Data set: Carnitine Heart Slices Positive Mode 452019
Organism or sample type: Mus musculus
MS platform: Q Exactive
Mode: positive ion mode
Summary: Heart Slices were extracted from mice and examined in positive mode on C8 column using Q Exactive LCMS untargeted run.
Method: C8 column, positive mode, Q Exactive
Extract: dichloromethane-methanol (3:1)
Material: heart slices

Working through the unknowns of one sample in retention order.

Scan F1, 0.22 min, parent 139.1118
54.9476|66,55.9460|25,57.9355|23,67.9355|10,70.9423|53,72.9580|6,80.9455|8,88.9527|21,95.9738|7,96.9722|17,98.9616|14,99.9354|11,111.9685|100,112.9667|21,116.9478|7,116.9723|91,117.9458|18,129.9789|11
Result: Likely inorganic or metal-containing ion.

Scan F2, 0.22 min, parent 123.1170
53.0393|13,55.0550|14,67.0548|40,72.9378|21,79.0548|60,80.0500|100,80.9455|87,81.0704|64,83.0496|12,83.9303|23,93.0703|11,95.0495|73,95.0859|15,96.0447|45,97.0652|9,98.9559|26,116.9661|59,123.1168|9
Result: Composition C9H15+; not identified further. A better scan would help confirm this.

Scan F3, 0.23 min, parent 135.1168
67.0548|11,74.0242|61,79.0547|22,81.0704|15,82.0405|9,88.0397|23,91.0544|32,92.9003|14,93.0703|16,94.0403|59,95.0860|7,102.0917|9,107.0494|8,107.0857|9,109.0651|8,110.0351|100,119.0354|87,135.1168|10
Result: Composition C10H15+; not identified further. A better scan would help confirm this. Some main peaks are unassigned, so the spectrum may be mixed.
